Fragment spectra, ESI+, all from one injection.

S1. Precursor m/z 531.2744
{"MZ": [344.195,345.257,358.278,360.188,372.271,450.334,503.243,504.272,513.265], "y": [47,2,3,17,5,5,100,9,4], "label": ["","","","","","","C28H27N10+ (loss of C2H4)","",""]}
Call: [M+H]+ of C30H30N10, probably Tris(benzyltriazolylmethyl)amine, c1ccc(Cn2cc(CN(Cc3cn(Cc4ccccc4)nn3)Cc3cn(Cc4ccccc4)nn3)nn2)cc1. Class: Benzene and substituted derivatives. A better scan would help confirm this. Confidence 0.73. RT = 3.3 min.
Ranked candidates for C30H30N10 [M+H]+: Tris(benzyltriazolylmethyl)amine, c1ccc(Cn2cc(CN(Cc3cn(Cc4ccccc4)nn3)Cc3cn(Cc4ccccc4)nn3)nn2)cc1: 73%; c1ccc(Cc2n[nH]nc2CN(Cc2n[nH]nc2Cc2ccccc2)Cc2n[nH]nc2Cc2ccccc2)cc1: 4%; not listed: 23%

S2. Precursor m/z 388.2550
{"MZ": [115.056,133.086,159.083,177.112,203.110,221.139,283.176,327.202,371.228], "y": [14,100,13,29,7,4,2,5,23], "label": ["","C6H13O3+ from *CCOCCOCCO","","C8H17O4+ from *CCOCCOCCOCCO","","","","C14H31O8+ from *OCCOCCOCCOCCOCCOCCOCCO","C16H35O9+ (loss of NH3)"]}
Call: [M+NH4]+ of C16H34O9, probably Octaethylene glycol, OCCOCCOCCOCCOCCOCCOCCOCCO. Class: Organooxygen compounds. Confidence 0.90. RT = 2.5 min.
Ranked candidates for C16H34O9 [M+NH4]+: Octaethylene glycol, OCCOCCOCCOCCOCCOCCOCCOCCO: 90%; not listed: 10%

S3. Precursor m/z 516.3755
{"MZ": [117.091,129.128,131.070,133.086,173.154,177.112,217.180,221.138,401.215,499.350,512.662], "y": [11,13,4,100,23,34,10,7,12,4,2], "label": ["C6H13O2+","C8H17O+","C6H11O3+","C6H13O3+","C10H21O2+","C8H17O4+","C12H25O3+","C10H21O5+","","",""]}
Call: [M+NH4]+ of C24H50O10; best candidate, uncertain: CCCCCCOCCOCCOCCOCCOCCOCCOCCOCCOCCO. Confidence 0.61. RT = 3.4 min.
Ranked candidates for C24H50O10 [M+NH4]+: CCCCCCOCCOCCOCCOCCOCCOCCOCCOCCOCCO: 61%; CCC(C)CCOCCOCCOCCOCCOCCOCCOCCOCCOCCO (in silico): 3%; not listed: 36%

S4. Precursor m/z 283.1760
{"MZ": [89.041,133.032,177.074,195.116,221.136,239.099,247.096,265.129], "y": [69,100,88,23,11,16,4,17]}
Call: Ion formula probably C12H27O7+. A better scan would help confirm this. Much of the strong signal is not assigned to this ion. RT = 2.5 min

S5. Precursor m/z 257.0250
{"MZ": [172.956,230.014,238.217,239.221], "y": [100,83,5,3], "label": ["C7H3Cl2O+ (loss of C4H8N2)","C10H10Cl2NO+ (loss of HCN)","",""]}
Call: C11H11Cl2N2O+; most likely C11H10Cl2N2O as [M+H]+. No structure assigned. Class: Benzene and substituted derivatives. A better scan would help confirm this. Confidence 0.82. RT = 3.3 min

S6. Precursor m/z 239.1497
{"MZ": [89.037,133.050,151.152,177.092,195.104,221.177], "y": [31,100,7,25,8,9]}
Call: Ion formula C10H23O6+; adduct and structure open. A better scan would help confirm this. Much of the strong signal is not assigned to this ion. RT = 2.8 min

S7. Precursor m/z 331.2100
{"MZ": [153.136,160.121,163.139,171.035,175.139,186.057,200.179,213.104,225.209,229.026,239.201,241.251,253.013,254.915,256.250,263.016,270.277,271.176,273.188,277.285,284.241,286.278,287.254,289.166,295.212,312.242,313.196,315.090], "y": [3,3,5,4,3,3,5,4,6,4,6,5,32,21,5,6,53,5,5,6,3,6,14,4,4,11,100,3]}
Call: Ion formula C15H32NaO6+; adduct and structure open. This ion alone may not settle the call. Much of the strong signal is not assigned to this ion. RT = 2.9 min

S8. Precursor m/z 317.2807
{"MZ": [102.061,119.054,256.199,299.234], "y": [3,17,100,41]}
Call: Ion formula C17H37N2O3+; adduct and structure open. A better scan would help confirm this. Much of the strong signal is not assigned to this ion. RT = 3.3 min

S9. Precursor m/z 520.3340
{"MZ": [115.056,117.092,131.071,133.086,159.083,175.096,177.113,203.108,221.138,264.268,503.309], "y": [22,2,5,100,14,3,27,7,4,2,4], "label": ["","","C6H11O3+","C6H13O3+ from *CCOCCOCCO","","","C8H17O4+ from *CCOCCOCCOCCO","","","","C22H47O12+ (loss of NH3)"]}
Call: [M+NH4]+ of C22H46O12, probably undecaethylene glycol, OCCOCCOCCOCCOCCOCCOCCOCCOCCOCCOCCO. Class: Organooxygen compounds. Confidence 0.80. RT = 2.5 min.
Ranked candidates for C22H46O12 [M+NH4]+: undecaethylene glycol, OCCOCCOCCOCCOCCOCCOCCOCCOCCOCCOCCO: 80%; not listed: 20%

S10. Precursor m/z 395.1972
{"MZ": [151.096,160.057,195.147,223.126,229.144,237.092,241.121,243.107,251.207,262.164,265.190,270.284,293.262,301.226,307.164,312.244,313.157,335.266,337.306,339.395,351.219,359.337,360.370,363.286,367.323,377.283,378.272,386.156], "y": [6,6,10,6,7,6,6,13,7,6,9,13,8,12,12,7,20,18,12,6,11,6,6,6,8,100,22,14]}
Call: Ion formula C23H27N2O4+; adduct and structure open. A better scan would help confirm this. Much of the strong signal is not assigned to this ion. RT = 3.0 min

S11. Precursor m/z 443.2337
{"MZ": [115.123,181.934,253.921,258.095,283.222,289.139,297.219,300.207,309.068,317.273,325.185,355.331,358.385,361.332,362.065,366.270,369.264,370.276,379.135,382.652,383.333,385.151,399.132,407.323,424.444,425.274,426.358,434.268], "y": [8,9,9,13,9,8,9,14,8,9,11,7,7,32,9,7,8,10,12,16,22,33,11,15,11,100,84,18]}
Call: Ion formula probably C28H31N2O3+. Much of the strong signal is not assigned to this ion. RT = 3.4 min

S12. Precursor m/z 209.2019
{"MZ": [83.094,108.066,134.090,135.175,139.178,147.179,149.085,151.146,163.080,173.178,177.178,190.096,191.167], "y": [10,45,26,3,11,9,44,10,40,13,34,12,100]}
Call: Ion formula probably C13H25N2+. A better scan would help confirm this. Much of the strong signal is not assigned to this ion. RT = 3.3 min

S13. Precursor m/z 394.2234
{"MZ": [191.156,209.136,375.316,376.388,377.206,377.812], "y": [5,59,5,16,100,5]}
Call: Ion formula C21H32NO6+; adduct and structure open. A better scan would help confirm this. Much of the strong signal is not assigned to this ion. RT = 2.8 min

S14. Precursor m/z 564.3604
{"MZ": [113.093,115.056,117.092,131.071,133.086,135.031,159.083,175.097,176.021,177.113,203.109,301.730,312.245,324.116,399.933,422.299,519.984], "y": [2,25,2,7,100,2,17,4,2,28,9,2,2,2,2,2,2], "label": ["","","","C6H11O3+","C6H13O3+ from *CCOCCOCCO","","","","","C8H17O4+ from *CCOCCOCCOCCO","","","","","","",""]}
Call: [M+NH4]+ of C24H50O13, probably dodecaethylene glycol, OCCOCCOCCOCCOCCOCCOCCOCCOCCOCCOCCOCCO. Class: Organooxygen compounds. Confidence 0.74. RT = 2.5 min.
Ranked candidates for C24H50O13 [M+NH4]+: dodecaethylene glycol, OCCOCCOCCOCCOCCOCCOCCOCCOCCOCCOCCOCCO: 74%; not listed: 26%

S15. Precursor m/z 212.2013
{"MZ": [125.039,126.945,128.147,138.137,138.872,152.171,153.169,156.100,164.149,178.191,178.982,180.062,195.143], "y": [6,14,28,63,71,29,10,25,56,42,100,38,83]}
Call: Ion formula probably C13H26NO+. Much of the strong signal is not assigned to this ion. RT = 3.3 min

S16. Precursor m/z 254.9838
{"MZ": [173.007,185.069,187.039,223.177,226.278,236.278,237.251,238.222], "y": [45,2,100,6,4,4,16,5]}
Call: Likely salt cluster ion: C5H7O6Na4+. A better scan would help confirm this. Confidence 0.95. RT = 2.7 min

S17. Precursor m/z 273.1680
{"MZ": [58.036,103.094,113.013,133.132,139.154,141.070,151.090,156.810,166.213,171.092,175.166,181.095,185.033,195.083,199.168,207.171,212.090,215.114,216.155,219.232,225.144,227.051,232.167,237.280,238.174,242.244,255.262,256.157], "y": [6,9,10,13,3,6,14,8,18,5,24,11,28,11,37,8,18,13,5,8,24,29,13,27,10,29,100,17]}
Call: Precursor loses C2H2O3 to 199.168. Low-mass fragments fit 141.070 C11H9+. RT = 2.8 min

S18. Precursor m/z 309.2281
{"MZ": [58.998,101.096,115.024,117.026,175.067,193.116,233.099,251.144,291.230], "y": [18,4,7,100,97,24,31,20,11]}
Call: Ion formula C15H33O6+; adduct and structure open. A better scan would help confirm this. Much of the strong signal is not assigned to this ion. RT = 2.9 min

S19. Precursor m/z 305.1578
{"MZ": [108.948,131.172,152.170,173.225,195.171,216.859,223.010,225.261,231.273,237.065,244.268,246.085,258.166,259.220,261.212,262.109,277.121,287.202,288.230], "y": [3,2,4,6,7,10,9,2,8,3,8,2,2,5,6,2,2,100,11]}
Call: Ion formula C12H26NaO7+; adduct and structure open. This ion alone may not settle the call. Much of the strong signal is not assigned to this ion. RT = 2.8 min

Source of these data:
Organism or sample type: Homo sapiens
Instrument: LTQ Orbitrap Velos
Treatment: viral protein NSP5 C145A mutant plasmid
Strain: HEK293T
Material: cells
Time: 48 h
Title: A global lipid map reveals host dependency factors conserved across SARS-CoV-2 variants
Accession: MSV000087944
